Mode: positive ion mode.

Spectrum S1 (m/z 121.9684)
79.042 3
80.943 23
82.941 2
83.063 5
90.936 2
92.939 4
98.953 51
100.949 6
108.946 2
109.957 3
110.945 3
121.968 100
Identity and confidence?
Reads as inorganic or metal-containing ion. Estimated probability 0.80. Elutes at 448 s.

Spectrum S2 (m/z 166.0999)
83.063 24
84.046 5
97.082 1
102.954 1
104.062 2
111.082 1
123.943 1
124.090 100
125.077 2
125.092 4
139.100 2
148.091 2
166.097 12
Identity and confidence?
Mass differences fit C2H2O to 124.090. C8H12N3O+; most likely C8H11N3O as [M+H]+. No structure assigned. Some main peaks are unassigned, so the spectrum may be mixed. Elutes at 466 s.

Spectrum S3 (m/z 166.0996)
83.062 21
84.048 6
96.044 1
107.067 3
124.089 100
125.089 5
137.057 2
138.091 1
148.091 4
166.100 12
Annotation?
Mass differences fit C2H2O to 124.089. C8H12N3O+; most likely C8H11N3O as [M+H]+. No structure assigned. Elutes at 468 s.

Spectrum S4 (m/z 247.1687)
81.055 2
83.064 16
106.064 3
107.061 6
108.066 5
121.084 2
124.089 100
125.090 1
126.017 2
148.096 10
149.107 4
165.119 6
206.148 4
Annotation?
Best ion formula, uncertain: C12H19N6+. A better scan would help confirm this. Some main peaks are unassigned, so the spectrum may be mixed. Elutes at 470 s.

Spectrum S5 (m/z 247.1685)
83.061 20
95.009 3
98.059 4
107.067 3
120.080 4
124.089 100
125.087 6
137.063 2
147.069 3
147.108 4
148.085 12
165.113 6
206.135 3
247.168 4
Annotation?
Possibly a dimer of the ion at 124.089. Ranked ion formulas (unconfirmed): C16H23O2+ 0.14. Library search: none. Elutes at 471 s.

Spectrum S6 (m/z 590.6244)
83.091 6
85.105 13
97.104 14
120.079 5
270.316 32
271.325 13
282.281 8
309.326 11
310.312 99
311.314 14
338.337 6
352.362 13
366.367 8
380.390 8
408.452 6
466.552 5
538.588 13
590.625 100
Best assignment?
Best ion formula, uncertain: C40H80NO+. Estimated probability 0.58. Elutes at 481 s.
Chance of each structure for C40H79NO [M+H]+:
- N-octadecyldocos-13-enamide, CCCCCCCCC=CCCCCCCCCCCCC(=O)NCCCCCCCCCCCCCCCCCC 0.32
- N-docosyloctadec-9-enamide, CCCCCCCCC=CCCCCCCCC(=O)NCCCCCCCCCCCCCCCCCCCCCC 0.07
- something else 0.61

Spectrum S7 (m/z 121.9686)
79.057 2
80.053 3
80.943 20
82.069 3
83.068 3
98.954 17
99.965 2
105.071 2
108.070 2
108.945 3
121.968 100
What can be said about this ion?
Reads as inorganic or metal-containing ion. Estimated probability 0.80. Elutes at 481 s.

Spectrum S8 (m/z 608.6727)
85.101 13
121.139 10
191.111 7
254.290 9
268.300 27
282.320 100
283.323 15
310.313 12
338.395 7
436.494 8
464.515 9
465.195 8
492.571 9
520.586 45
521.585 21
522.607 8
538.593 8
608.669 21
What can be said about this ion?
Best ion formula, uncertain: C41H86NO+. A better scan would help confirm this. Elutes at 499 s.

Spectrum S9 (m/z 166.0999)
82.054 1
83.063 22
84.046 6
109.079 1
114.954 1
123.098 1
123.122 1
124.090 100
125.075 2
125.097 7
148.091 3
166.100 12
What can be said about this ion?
Mass differences fit C2H2O to 124.090. No confident formula. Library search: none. Elutes at 499 s.

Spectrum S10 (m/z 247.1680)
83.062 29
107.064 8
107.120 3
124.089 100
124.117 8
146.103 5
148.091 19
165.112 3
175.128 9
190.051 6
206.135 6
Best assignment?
Best ion formula, uncertain: C16H23O2+. A better scan would help confirm this. Estimated probability 0.79. Elutes at 502 s.

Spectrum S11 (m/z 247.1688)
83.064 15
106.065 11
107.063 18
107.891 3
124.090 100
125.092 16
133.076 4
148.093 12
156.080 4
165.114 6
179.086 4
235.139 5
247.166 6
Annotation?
Best ion formula, uncertain: C16H23O2+. A better scan would help confirm this. Estimated probability 0.79. Elutes at 503 s.

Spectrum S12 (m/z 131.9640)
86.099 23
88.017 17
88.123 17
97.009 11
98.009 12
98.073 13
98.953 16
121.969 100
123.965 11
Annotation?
Reads as inorganic or metal-containing ion. A better scan would help confirm this. Estimated probability 0.67. Elutes at 505 s.

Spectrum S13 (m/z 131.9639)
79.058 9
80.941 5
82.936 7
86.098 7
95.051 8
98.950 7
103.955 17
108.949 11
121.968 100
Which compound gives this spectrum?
Reads as inorganic or metal-containing ion. A better scan would help confirm this. Estimated probability 0.73. Elutes at 507 s.

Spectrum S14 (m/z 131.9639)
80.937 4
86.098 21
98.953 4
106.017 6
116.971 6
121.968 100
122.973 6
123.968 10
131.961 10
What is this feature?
Reads as inorganic or metal-containing ion. A better scan would help confirm this. Estimated probability 0.74. Elutes at 508 s.

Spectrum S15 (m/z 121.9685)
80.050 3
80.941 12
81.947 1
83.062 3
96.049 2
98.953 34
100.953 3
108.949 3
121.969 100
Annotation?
Reads as inorganic or metal-containing ion. Estimated probability 0.80. Elutes at 513 s.

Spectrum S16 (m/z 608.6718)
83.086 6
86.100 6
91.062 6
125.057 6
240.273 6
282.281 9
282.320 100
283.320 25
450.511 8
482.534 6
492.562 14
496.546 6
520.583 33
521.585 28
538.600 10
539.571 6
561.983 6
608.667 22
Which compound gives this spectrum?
Best ion formula, uncertain: C41H86NO+. A better scan would help confirm this. Some main peaks are unassigned, so the spectrum may be mixed. Elutes at 513 s.

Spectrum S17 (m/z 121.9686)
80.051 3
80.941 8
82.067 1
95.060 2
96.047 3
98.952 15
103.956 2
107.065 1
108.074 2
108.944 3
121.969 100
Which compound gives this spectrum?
Reads as inorganic or metal-containing ion. Estimated probability 0.80. Elutes at 514 s.

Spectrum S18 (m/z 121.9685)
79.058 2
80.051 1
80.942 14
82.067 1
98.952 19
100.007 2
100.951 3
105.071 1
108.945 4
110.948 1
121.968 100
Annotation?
Reads as inorganic or metal-containing ion. Estimated probability 0.80. Elutes at 515 s.

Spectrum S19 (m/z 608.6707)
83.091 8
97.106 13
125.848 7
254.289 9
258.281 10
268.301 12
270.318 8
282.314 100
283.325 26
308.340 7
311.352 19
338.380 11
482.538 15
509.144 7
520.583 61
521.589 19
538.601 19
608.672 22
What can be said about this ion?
Best ion formula, uncertain: C41H86NO+. Estimated probability 0.55. Elutes at 518 s.

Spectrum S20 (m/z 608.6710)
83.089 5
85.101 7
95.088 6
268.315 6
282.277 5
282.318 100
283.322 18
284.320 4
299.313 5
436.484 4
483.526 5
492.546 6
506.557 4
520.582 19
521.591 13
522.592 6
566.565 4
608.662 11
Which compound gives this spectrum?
Best ion formula, uncertain: C41H86NO+. Estimated probability 0.58. Elutes at 522 s.

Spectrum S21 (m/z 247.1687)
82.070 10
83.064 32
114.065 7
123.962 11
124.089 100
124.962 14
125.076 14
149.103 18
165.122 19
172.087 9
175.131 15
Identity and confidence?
Best ion formula, uncertain: C12H19N6+. A better scan would help confirm this. Some main peaks are unassigned, so the spectrum may be mixed. Elutes at 534 s.

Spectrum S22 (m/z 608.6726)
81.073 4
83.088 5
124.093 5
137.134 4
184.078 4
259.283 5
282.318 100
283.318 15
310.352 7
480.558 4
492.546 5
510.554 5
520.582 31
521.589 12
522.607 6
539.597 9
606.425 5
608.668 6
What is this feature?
Ranked ion formulas (unconfirmed): C41H86NO+ 0.47. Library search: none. Elutes at 537 s.

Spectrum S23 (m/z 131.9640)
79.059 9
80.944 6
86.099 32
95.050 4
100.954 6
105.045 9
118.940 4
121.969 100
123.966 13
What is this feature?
Reads as inorganic or metal-containing ion. A better scan would help confirm this. Estimated probability 0.70. Elutes at 540 s.

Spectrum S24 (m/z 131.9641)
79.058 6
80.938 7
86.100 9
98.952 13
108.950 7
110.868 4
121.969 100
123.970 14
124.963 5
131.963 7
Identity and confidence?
Reads as inorganic or metal-containing ion. A better scan would help confirm this. Estimated probability 0.56. Elutes at 541 s.

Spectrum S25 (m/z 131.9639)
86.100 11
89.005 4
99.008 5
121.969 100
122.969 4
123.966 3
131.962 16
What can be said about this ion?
Reads as inorganic or metal-containing ion. A better scan would help confirm this. Estimated probability 0.63. Elutes at 543 s.

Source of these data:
MS platform: maXis
Run details: run type: standard; material: sulfamethazine, sulfadimethoxine, sulfachloropyridazine, coumarin-314, sulfamethizole, amitriptyline
Title: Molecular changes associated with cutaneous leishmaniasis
